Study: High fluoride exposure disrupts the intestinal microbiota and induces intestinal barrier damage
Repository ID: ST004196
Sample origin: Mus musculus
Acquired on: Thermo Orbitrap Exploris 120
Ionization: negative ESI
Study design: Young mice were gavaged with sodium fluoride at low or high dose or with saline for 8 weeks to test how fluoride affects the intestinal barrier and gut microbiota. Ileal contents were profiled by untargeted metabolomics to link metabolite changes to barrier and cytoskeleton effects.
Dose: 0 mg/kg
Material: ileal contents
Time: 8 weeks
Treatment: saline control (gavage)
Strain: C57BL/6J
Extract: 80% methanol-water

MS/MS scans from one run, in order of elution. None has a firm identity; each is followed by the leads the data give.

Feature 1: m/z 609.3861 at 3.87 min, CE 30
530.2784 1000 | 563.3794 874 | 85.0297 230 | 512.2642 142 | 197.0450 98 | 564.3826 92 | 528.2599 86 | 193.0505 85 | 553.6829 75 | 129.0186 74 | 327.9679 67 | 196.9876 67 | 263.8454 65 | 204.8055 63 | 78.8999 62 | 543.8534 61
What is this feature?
Best ion formula, uncertain: C31H53N4O8-. A better scan would help confirm this.

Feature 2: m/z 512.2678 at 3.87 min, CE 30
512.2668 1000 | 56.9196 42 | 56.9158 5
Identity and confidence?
Best ion formula, uncertain: C26H42NO7S-. Another ion of the same compound would help confirm this.

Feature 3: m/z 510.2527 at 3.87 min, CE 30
510.2518 1000 C26H40NO7S- (precursor) | 80.9651 13 HO3S- | 87.0088 9 C3H3O3- | 152.9954 8
Best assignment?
Best ion formula, uncertain: C26H40NO7S-. Another ion of the same compound would help confirm this. Estimated probability 0.60.

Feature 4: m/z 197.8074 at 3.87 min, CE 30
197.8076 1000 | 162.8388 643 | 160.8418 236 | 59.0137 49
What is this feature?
Reads as inorganic or metal-containing ion. A better scan would help confirm this. Estimated probability 0.78.

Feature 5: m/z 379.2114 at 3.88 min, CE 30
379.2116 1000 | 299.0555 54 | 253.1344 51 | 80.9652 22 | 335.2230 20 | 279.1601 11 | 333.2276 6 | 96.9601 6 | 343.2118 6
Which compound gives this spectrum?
Best ion formula, uncertain: C21H31O6-. A better scan would help confirm this.

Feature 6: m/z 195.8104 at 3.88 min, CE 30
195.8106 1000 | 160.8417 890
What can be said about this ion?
Reads as inorganic or metal-containing ion. A better scan would help confirm this. Estimated probability 0.78.

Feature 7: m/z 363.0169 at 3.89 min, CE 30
283.0606 1000 C16H11O5- (SO3 lost) | 285.0682 466 | 284.0641 81 | 268.0372 56
Best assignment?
Likely formula C16H12O8S ([M-H]-, ion C16H11O8S-). Estimated probability 0.78.

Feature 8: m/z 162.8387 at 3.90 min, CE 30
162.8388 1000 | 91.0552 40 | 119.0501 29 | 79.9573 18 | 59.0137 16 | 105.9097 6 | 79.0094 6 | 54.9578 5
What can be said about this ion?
Unassigned.

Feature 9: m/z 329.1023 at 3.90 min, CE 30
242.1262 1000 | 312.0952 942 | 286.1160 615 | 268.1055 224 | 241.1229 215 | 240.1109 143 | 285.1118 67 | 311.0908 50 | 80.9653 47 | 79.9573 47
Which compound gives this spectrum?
Composition C18H17O6-; not identified further. A better scan would help confirm this. Much of the strong signal is not assigned to this ion.

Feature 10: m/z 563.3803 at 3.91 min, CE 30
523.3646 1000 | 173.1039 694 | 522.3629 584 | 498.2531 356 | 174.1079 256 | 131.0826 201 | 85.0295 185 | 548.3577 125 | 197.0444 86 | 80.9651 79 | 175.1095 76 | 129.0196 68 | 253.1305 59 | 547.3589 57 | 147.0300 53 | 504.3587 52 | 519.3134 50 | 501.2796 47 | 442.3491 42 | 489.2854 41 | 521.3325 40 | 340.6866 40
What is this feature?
Composition C30H51N4O6-; not identified further.

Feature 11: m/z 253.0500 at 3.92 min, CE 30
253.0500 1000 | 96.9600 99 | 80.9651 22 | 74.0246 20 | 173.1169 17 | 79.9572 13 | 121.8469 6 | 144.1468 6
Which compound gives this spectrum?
Best ion formula, uncertain: C15H9O4-. A better scan would help confirm this.

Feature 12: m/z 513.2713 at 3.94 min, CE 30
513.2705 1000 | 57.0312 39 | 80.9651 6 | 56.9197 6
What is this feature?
Best ion formula, uncertain: C26H41O10-. Another ion of the same compound would help confirm this.

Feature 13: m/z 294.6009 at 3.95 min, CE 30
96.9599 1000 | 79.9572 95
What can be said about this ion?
Reads as multiply charged ion. Another ion of the same compound would help confirm this. Estimated probability 0.90.

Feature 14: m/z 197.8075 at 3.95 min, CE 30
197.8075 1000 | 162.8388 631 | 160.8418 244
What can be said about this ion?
Reads as inorganic or metal-containing ion. A better scan would help confirm this. Estimated probability 0.78.

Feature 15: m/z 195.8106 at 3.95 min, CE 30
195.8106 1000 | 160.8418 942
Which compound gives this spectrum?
Reads as inorganic or metal-containing ion. Estimated probability 0.80.

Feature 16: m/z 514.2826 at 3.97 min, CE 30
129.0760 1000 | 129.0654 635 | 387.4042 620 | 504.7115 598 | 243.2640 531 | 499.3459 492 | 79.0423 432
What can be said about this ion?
Best ion formula, uncertain: C26H44NO7S-. A better scan would help confirm this. Much of the strong signal is not assigned to this ion.

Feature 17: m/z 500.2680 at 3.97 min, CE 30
500.2668 1000 C25H42NO7S- (precursor) | 80.9649 8 HO3S- | 122.9755 6 C2H3O4S-
Annotation?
Best ion formula, uncertain: C25H42NO7S-. Estimated probability 0.69.

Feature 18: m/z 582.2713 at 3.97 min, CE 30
514.2831 1000 C26H44NO7S- (CHNaO2 lost) | 515.2859 53
What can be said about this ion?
[M-H+HCOONa]- of C26H45NO7S; a weak lead is Taurocholic acid, CC(CCC(=O)NCCS(=O)(=O)O)C1CCC2C3C(O)CC4CC(O)CCC4(C)C3CC(O)C12C or something close to it. Another ion of the same compound would help confirm this. Estimated probability 0.56.

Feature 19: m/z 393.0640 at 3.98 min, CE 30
311.2221 1000 | 393.0634 683 C18H17O8S- (precursor) | 313.1077 608 C18H17O5- (SO3 lost) | 80.9651 432 HO3S- | 123.0451 71 C7H7O2-
Identity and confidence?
Likely formula C18H18O8S ([M-H]-, ion C18H17O8S-). A better scan would help confirm this. Estimated probability 0.92. The spectrum may be mixed.

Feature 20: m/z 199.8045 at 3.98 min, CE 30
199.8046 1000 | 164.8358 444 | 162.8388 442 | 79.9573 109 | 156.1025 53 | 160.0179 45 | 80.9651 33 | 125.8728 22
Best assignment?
Reads as inorganic or metal-containing ion. Estimated probability 0.80.

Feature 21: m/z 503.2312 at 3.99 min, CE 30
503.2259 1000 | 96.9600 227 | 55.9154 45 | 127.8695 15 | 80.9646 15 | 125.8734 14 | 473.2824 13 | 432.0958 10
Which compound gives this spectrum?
Tentative formulas, best first: C24H39O9S- 0.22.

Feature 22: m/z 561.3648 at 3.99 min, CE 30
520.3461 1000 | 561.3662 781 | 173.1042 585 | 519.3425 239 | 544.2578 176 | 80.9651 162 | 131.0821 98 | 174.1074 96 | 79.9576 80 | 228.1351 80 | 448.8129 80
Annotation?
Likely formula C30H50N4O6 ([M-H]-, ion C30H49N4O6-).
